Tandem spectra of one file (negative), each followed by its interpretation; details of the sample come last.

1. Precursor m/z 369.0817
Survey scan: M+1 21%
135.0456;345 C8H7O2-
179.0342;397 C9H7O4-
207.0508;999 C7H11O7-
231.8915;49
ID: Ion C16H17O10-, likely [M-H]- of C16H18O10; structure open. It comes off at 0.9 min. Energy setting: 30.
Ranked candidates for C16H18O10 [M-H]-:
O=C(C=Cc1ccc(O)c(O)c1)OC1CC(O)(C(=O)O)C(O)C(O)C1O, p=21%
O=C(C=Cc1ccc(O)c(O)c1)OC1C(O)C(O)CC(O)(C(=O)O)C1O (in silico), p=9%
other, p=70%

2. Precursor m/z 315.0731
108.0216;845 C6H4O2-•
109.0288;999 C6H5O2-
152.0095;575
ID: Ion C13H15O9-, likely [M-H]- of C13H16O9; structure open. Likely class: Organooxygen compounds. It comes off at 1.0 min. Energy setting: 30.
Ranked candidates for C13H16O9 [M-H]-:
gentisic acid 5-O-beta-glucoside, O=C(O)c1cc(OC2OC(CO)C(O)C(O)C2O)ccc1O, p=15%
Protocatechuic acid 4-O-beta-glucoside, O=C(O)c1ccc(OC2OC(CO)C(O)C(O)C2O)c(O)c1, p=4%
2,3-dihydroxybenzoic acid 3-O-glucoside, O=C(O)c1cccc(OC2OC(CO)C(O)C(O)C2O)c1O, p=3%
2,5-dihydroxybenzoic acid 2-O-glucoside, O=C(O)c1cc(O)ccc1OC1OC(CO)C(O)C(O)C1O, p=3%
other, p=75%

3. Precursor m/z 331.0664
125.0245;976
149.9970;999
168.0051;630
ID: Composition C13H15O10-; not identified further. This scan alone may not settle the call. It comes off at 0.9 min. Energy setting: 30.

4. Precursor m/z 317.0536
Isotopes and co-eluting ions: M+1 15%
136.9926;403
164.9858;999 C4H5O5S-
317.0556;674 C9H17O10S- (precursor)
ID: Ion C9H17O10S-, likely [M-H]- of C9H18O10S; structure open. This scan alone may not settle the call. It comes off at 1.0 min. Energy setting: 30.
Ranked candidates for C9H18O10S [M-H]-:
O=S(=O)(O)CC1OC(OCC(O)CO)C(O)C(O)C1O, p=34%
O=S(=O)(O)CC1OC(OC(CO)CO)C(O)C(O)C1O, p=13%
other, p=53%

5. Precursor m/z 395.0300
108.0215;546 C6H4O2-•
153.0190;999 C7H5O4-
ID: Ion C13H15O12S-, likely [M-H]- of C13H16O12S; structure open. This scan alone may not settle the call. It comes off at 1.0 min. Energy setting: 30.

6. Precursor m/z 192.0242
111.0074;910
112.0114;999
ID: Ion formula probably C6H7O7-. What was isolated is the M+1 isotope of that ion. It comes off at 0.9 min. Energy setting: 30.

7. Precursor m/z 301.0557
123.0078;393
124.0153;358
125.0240;703 C6H5O3-
168.0059;999 C7H4O5-•
ID: Ion C12H13O9-, likely [M-H]- of C12H14O9; structure open. This scan alone may not settle the call. It comes off at 1.1 min. Energy setting: 30.

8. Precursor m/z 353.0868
135.0443;553 C8H7O2- from *C=Cc1ccc(O)c(O)c1
191.0552;999 C7H11O6- quinate
ID: [M-H]- of C16H18O9, probably Chlorogenic Acid, O=C(C=Cc1ccc(O)c(O)c1)OC1CC(O)(C(=O)O)CC(O)C1O. Likely class: Cinnamic acids and derivatives. It comes off at 1.2 min. Energy setting: 30.
Ranked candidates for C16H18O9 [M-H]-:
Chlorogenic Acid, O=C(C=Cc1ccc(O)c(O)c1)OC1CC(O)(C(=O)O)CC(O)C1O, p=84%
Cryptochlorogenic acid, O=C(C=Cc1ccc(O)c(O)c1)OC1C(O)CC(O)(C(=O)O)CC1O, p=4%
other, p=12%

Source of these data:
Organism or sample type: Ipomoea batatas
Mass spectrometer: Shimadzu LCMS-9030
Strain: Blesbok
Material: leaves
Extract: 80% methanol
Method: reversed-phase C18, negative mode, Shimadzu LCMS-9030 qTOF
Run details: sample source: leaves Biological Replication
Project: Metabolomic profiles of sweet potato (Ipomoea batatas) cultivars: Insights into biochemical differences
